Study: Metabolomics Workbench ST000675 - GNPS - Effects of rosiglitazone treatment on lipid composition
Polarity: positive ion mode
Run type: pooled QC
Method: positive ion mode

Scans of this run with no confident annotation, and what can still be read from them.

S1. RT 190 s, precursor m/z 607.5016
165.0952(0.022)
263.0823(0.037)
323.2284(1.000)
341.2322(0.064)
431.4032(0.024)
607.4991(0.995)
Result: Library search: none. Candidate ion formulas, none certain: C33H72N2O3PS+ (80% of fragment height). The first would be C33H71N2O3PS as [M+H]+.

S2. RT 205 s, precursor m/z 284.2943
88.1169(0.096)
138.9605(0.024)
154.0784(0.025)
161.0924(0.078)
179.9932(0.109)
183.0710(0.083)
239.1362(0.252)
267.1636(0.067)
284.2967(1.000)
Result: Ion formula C18H38NO+; adduct and structure open. A better scan would help confirm this.

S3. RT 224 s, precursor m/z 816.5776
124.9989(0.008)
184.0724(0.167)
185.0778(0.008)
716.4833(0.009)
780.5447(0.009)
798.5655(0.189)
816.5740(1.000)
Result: Tentative composition C44H83NO10P+. The call may need more than this one scan. Estimated probability 0.65.
Peaks: 798.5655 C44H81NO9P+ (loss of H2O) | 816.5740 precursor

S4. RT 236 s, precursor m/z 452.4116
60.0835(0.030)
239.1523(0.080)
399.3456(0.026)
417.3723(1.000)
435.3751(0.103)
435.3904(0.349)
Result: Ion C28H54NO3+, likely [M+NH4]+ of C28H50O3; structure open. Estimated probability 0.76.
Peaks: 417.3723 C28H49O2+ (loss of H2O + NH3)
Chance of each structure for C28H50O3 [M+NH4]+: 15-(5-nonylfuran-2-yl)pentadecanoic acid, CCCCCCCCCc1ccc(CCCCCCCCCCCCCCC(=O)O)o1 (40%) | something else (60%)

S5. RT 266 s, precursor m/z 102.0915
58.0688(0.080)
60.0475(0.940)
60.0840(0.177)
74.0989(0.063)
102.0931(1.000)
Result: Tentative composition C5H12NO+.

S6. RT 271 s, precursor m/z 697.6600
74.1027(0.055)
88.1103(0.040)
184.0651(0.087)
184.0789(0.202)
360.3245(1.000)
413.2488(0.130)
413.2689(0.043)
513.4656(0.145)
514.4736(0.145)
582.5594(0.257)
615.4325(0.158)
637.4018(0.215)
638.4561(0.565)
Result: Tentative composition C44H86N2NaO2+. A better scan would help confirm this. Estimated probability 0.87.
Peaks: 360.3245 C22H43NNaO+ | 513.4656 C33H62NaO2+ (loss of C11H24N2) | 582.5594 C38H73NNaO+ (loss of C6H13NO)

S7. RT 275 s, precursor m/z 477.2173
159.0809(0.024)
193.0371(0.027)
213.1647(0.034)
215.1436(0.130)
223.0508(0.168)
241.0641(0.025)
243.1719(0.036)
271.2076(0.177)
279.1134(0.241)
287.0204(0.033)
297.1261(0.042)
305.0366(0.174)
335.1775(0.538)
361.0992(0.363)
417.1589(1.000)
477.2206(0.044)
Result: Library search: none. Candidate ion formulas, none certain: C31H29N2O3+ (87% of fragment height).

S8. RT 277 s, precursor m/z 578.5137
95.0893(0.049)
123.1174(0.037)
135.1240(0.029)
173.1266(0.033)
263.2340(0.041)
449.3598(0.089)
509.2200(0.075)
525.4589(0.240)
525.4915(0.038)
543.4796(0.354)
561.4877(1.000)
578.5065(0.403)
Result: Ion C36H68NO4+, likely [M+NH4]+ of C36H64O4; structure open. Class: Fatty Acyls. Estimated probability 0.85.
Peaks: 543.4796 C36H63O3+ (loss of H2O + NH3) | 561.4877 C36H65O4+ (loss of NH3)
Chance of each structure for C36H64O4 [M+NH4]+: CCCCCCC1C=CC(CCCCCCCC(=O)O)C(C=CCCCCCCCC(=O)O)C1CCCCCC (30%) | CCCCCC=CCC1C(CCCCCC)C=CC(CCCCCCCC(=O)O)C1CCCCCCCC(=O)O (13%) | CCCCCC1C=CC(CCCCCCCCC(=O)O)C(C=CCCCCCCCCC(=O)O)C1CCCCC (9%) | something else (48%)
